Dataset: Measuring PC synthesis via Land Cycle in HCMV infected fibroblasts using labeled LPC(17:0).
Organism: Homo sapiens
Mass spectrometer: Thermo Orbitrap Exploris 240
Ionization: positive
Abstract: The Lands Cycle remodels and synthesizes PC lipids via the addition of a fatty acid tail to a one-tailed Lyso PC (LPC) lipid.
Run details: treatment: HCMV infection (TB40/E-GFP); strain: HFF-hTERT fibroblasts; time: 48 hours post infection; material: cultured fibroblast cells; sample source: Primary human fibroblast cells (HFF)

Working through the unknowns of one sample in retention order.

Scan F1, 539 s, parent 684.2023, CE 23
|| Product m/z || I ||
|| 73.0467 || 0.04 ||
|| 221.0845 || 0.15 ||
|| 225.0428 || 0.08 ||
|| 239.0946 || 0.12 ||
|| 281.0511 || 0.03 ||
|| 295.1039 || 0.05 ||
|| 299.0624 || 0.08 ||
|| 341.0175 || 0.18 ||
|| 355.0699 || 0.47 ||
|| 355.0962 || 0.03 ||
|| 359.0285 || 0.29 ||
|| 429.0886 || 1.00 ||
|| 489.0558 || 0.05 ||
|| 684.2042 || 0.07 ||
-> Likely siloxane background ion. (p = 0.95) The spectrum may be mixed.

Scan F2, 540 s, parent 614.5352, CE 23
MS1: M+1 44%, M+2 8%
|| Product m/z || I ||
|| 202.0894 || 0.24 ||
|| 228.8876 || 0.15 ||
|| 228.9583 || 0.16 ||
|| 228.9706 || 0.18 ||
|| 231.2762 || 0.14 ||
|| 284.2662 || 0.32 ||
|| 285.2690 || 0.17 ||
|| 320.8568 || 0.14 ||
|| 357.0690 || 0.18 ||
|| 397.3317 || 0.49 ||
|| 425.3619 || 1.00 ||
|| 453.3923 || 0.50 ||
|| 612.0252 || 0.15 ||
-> Best ion formula, uncertain: C36H72NO6+.
Peaks:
  453.3923 C28H53O4+
  425.3619 C26H49O4+
  397.3317 C24H45O4+

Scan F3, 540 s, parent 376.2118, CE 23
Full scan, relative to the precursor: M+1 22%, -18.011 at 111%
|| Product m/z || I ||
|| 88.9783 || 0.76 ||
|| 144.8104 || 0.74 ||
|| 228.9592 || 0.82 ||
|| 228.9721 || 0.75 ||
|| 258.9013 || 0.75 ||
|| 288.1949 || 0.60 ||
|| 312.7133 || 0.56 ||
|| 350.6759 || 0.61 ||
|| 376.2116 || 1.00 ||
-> Best ion formula, uncertain: C21H30NO5+. A better scan would help confirm this. Some main peaks are unassigned, so the spectrum may be mixed.

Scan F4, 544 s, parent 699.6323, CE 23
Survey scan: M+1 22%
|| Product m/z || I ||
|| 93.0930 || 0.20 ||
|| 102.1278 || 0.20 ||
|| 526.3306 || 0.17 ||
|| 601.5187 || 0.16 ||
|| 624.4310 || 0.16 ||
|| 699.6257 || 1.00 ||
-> Best ion formula, uncertain: C42H84NO6+. What was isolated is the M+1 isotope of that ion.

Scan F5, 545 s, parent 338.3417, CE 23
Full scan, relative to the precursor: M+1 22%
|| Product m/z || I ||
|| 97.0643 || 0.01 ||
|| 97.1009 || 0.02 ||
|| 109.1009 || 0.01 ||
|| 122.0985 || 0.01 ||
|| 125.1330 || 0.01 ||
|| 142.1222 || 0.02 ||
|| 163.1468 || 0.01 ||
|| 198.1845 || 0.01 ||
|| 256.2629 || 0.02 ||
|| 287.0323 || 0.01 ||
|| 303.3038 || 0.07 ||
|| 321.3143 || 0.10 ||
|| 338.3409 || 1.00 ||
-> Tentatively the lipid FA 22:1 amide (C22H43NO, [M+H]+). (p = 0.67).
Peaks:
  338.3409 C22H44NO+ precursor
  321.3143 C22H41O+
  303.3038 C22H39+
  256.2629 C16H34NO+
  198.1845 C12H24NO+
  142.1222 C8H16NO+
  125.1330 C9H17+
  109.1009 C8H13+
  97.1009 C7H13+
  97.0643 C6H9O+

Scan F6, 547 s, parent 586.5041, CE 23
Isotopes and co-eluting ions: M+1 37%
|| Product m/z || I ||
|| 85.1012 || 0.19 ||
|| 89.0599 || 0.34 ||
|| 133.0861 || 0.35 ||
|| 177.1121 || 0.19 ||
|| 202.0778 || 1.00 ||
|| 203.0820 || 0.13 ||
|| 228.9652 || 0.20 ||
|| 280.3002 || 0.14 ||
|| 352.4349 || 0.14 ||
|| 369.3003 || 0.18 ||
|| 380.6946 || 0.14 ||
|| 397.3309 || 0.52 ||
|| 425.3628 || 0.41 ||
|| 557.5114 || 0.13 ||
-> Ion formula C34H68NO6+; adduct and structure open. Class: Glycerolipids. (p = 1.00).
Peaks:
  425.3628 C26H49O4+
  397.3309 C24H45O4+
  369.3003 C22H41O4+
  280.3002 C19H38N+
  85.1012 C6H13+

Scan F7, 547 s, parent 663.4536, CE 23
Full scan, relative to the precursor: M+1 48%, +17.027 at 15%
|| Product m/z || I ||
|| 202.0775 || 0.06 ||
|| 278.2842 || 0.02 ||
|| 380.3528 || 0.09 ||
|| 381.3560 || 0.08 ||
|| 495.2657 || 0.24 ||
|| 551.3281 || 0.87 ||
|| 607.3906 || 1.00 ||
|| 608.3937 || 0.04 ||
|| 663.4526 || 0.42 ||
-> Likely Tris(2,4-di-tert-butylphenyl)phosphate, CC(C)(C)c1ccc(OP(=O)(Oc2ccc(C(C)(C)C)cc2C(C)(C)C)Oc2ccc(C(C)(C)C)cc2C(C)(C)C)c(C(C)(C)C)c1 (C42H63O4P, [M+H]+). Class: Organic phosphoric acids and derivatives. (p = 0.78).
Ranked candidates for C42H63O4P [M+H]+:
  78% Tris(2,4-di-tert-butylphenyl)phosphate, CC(C)(C)c1ccc(OP(=O)(Oc2ccc(C(C)(C)C)cc2C(C)(C)C)Oc2ccc(C(C)(C)C)cc2C(C)(C)C)c(C(C)(C)C)c1
  22% none of these
Peaks:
  663.4526 C42H64O4P+ precursor
  607.3906 C38H56O4P+
  551.3281 C34H48O4P+
  495.2657 C30H40O4P+

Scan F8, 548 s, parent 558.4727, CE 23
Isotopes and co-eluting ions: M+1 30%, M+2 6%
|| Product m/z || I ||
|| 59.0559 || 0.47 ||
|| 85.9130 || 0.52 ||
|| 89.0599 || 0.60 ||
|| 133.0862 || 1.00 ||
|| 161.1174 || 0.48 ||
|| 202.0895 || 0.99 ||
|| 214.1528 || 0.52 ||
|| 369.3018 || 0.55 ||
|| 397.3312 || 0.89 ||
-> Best ion formula, uncertain: C32H64NO6+.

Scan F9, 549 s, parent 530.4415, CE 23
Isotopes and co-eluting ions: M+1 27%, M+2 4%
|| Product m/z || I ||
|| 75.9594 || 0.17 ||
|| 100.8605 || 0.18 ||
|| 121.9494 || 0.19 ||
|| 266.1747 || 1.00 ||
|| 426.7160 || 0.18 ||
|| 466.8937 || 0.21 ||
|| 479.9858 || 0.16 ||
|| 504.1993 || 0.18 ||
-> Best ion formula, uncertain: C30H60NO6+. A better scan would help confirm this. Some main peaks are unassigned, so the spectrum may be mixed.

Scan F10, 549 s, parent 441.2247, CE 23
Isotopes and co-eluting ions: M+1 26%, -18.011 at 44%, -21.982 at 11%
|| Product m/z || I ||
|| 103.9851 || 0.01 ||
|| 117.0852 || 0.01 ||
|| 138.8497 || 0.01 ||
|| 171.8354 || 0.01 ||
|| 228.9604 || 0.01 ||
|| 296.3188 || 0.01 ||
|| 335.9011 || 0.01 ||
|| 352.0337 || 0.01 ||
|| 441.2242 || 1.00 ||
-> Best ion formula, uncertain: C24H34NaO6+. Another ion of the same compound would help confirm this.

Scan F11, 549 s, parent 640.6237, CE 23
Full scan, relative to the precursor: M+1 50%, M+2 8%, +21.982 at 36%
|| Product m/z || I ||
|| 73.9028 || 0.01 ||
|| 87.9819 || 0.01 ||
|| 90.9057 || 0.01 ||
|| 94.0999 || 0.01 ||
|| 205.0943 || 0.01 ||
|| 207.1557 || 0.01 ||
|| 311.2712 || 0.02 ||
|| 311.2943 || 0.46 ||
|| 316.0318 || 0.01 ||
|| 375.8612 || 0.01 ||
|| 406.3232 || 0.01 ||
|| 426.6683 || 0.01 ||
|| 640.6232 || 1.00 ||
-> Ranked ion formulas (unconfirmed): C40H82NO4+ (35% of fragment height).

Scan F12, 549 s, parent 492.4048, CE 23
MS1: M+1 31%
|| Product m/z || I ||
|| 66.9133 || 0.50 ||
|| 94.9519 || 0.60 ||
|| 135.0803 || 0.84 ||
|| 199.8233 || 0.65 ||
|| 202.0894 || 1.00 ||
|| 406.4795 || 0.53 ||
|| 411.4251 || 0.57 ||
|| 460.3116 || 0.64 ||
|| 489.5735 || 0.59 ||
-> Best ion formula, uncertain: C30H54NO4+. A better scan would help confirm this. Some main peaks are unassigned, so the spectrum may be mixed.

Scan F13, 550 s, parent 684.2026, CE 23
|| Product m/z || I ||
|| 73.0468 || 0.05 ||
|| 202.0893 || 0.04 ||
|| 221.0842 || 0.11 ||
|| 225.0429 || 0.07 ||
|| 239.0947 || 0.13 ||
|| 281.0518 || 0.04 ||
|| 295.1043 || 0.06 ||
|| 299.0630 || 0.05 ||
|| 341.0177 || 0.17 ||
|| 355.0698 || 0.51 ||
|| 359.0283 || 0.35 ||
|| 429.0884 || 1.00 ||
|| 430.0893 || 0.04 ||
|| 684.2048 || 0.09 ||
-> Likely siloxane background ion. (p = 0.95) The spectrum may be mixed.

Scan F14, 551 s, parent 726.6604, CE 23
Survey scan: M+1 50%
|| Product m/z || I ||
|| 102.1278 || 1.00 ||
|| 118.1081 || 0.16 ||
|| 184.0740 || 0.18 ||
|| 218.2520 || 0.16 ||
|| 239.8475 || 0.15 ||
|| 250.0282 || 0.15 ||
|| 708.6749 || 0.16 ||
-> Best ion formula, uncertain: C44H88NO6+. (p = 0.87)

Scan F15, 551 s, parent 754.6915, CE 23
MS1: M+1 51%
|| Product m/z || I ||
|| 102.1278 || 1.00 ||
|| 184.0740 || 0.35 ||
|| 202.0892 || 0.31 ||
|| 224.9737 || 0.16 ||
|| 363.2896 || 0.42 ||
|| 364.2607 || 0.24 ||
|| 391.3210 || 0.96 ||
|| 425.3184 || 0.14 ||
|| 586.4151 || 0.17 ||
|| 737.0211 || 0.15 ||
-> Ranked ion formulas (unconfirmed): C46H92NO6+ (53% of fragment height). Assuming C46H92NO6+: fragment formulas: 391.3210 C25H43O3+, 363.2896 C23H39O3+.

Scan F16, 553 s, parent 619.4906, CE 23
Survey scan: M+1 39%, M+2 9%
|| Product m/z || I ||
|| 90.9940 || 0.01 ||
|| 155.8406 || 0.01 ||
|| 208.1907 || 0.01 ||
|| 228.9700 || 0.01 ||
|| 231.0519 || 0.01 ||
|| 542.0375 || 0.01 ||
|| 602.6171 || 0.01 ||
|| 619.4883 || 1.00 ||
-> Ion formula C36H68NaO6+; adduct and structure open. Another ion of the same compound would help confirm this.

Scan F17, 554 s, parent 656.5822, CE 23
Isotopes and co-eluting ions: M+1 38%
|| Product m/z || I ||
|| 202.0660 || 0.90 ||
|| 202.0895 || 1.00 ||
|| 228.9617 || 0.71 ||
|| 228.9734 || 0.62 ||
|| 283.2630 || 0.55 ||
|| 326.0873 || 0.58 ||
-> Best ion formula, uncertain: C39H78NO6+.

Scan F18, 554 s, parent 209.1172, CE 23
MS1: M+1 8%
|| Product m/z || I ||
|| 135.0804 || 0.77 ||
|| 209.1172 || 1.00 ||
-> Likely formula C12H16O3 ([M+H]+, ion C12H17O3+). (p = 0.84).
Peaks:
  209.1172 C12H17O3+ precursor
  135.0804 C9H11O+

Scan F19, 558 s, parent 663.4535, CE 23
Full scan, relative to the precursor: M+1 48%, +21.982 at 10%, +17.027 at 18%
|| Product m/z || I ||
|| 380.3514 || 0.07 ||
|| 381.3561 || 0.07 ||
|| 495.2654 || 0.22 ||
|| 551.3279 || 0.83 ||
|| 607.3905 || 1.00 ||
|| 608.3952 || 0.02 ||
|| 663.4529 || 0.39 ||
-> Likely Tris(2,4-di-tert-butylphenyl)phosphate, CC(C)(C)c1ccc(OP(=O)(Oc2ccc(C(C)(C)C)cc2C(C)(C)C)Oc2ccc(C(C)(C)C)cc2C(C)(C)C)c(C(C)(C)C)c1 (C42H63O4P, [M+H]+). Class: Organic phosphoric acids and derivatives. (p = 0.78).
Ranked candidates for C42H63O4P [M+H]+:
  78% Tris(2,4-di-tert-butylphenyl)phosphate, CC(C)(C)c1ccc(OP(=O)(Oc2ccc(C(C)(C)C)cc2C(C)(C)C)Oc2ccc(C(C)(C)C)cc2C(C)(C)C)c(C(C)(C)C)c1
  22% none of these
Peaks:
  663.4529 C42H64O4P+ precursor
  607.3905 C38H56O4P+
  551.3279 C34H48O4P+
  495.2654 C30H40O4P+

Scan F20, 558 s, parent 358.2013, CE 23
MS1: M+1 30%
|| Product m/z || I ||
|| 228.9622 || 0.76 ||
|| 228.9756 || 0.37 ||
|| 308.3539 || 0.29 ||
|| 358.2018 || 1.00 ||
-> Best ion formula, uncertain: C21H28NO4+.

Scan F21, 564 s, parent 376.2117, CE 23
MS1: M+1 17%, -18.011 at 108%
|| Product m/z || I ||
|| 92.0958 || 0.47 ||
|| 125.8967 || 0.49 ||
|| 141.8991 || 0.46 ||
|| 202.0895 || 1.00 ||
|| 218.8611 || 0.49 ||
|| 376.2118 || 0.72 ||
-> Best ion formula, uncertain: C21H30NO5+. A better scan would help confirm this. Some main peaks are unassigned, so the spectrum may be mixed.

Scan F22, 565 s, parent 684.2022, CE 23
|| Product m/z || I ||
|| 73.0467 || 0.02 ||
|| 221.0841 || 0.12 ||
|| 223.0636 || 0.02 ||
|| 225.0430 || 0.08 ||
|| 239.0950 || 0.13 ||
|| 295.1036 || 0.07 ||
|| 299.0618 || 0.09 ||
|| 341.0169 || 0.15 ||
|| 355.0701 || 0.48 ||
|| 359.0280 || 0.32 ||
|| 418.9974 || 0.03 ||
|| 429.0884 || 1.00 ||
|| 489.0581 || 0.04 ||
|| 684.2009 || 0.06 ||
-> Likely siloxane background ion. (p = 0.95) The spectrum may be mixed.

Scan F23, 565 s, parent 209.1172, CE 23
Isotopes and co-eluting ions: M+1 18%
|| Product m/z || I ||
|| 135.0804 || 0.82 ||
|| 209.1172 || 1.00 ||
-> Likely formula C12H16O3 ([M+H]+, ion C12H17O3+). (p = 0.84).
Peaks:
  209.1172 C12H17O3+ precursor
  135.0804 C9H11O+

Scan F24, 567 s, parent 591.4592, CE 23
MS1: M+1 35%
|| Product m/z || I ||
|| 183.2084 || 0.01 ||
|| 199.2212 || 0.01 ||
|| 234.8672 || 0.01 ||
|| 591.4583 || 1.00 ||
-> Best ion formula, uncertain: C34H64NaO6+. A better scan would help confirm this.

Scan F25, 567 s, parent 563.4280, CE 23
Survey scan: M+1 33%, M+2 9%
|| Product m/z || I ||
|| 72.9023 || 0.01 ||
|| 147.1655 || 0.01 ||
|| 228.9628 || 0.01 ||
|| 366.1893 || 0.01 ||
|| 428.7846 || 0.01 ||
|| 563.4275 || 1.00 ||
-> Best ion formula, uncertain: C32H60NaO6+. A better scan would help confirm this.

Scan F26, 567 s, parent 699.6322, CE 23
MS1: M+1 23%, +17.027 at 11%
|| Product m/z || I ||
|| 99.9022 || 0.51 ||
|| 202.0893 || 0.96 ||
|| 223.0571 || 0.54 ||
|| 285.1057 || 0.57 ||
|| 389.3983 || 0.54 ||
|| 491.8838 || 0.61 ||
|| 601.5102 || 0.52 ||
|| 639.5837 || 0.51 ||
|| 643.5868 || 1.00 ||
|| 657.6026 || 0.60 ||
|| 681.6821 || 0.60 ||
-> Likely inorganic or metal-containing ion. (p = 0.65)

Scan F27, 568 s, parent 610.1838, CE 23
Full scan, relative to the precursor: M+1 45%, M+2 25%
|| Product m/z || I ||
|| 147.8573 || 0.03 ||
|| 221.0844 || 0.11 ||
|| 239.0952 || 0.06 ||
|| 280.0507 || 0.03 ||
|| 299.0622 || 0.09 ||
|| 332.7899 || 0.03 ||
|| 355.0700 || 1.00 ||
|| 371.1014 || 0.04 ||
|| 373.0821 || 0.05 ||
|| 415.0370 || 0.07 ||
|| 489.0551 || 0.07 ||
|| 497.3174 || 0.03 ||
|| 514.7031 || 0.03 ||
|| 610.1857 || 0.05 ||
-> Likely siloxane background ion. (p = 0.95)

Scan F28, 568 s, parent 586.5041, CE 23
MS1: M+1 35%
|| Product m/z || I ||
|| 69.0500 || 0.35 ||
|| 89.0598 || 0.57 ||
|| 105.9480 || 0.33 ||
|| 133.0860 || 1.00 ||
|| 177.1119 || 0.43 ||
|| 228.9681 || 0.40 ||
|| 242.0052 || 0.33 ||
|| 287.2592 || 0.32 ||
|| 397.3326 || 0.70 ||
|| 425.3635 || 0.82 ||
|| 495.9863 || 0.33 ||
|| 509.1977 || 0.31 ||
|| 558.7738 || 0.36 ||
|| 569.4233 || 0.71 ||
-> Ion formula C34H68NO6+; adduct and structure open. A better scan would help confirm this. Some main peaks are unassigned, so the spectrum may be mixed.

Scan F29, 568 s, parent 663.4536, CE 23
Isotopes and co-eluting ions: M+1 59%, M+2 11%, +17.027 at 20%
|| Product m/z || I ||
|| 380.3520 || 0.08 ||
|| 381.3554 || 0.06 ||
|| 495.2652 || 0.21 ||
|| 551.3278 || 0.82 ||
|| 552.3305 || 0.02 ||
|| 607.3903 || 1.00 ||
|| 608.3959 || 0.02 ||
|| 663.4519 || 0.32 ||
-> Likely Tris(2,4-di-tert-butylphenyl)phosphate, CC(C)(C)c1ccc(OP(=O)(Oc2ccc(C(C)(C)C)cc2C(C)(C)C)Oc2ccc(C(C)(C)C)cc2C(C)(C)C)c(C(C)(C)C)c1 (C42H63O4P, [M+H]+). Class: Organic phosphoric acids and derivatives. (p = 0.78).
Ranked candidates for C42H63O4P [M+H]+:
  78% Tris(2,4-di-tert-butylphenyl)phosphate, CC(C)(C)c1ccc(OP(=O)(Oc2ccc(C(C)(C)C)cc2C(C)(C)C)Oc2ccc(C(C)(C)C)cc2C(C)(C)C)c(C(C)(C)C)c1
  22% none of these
Peaks:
  663.4519 C42H64O4P+ precursor
  607.3903 C38H56O4P+
  551.3278 C34H48O4P+
  495.2652 C30H40O4P+
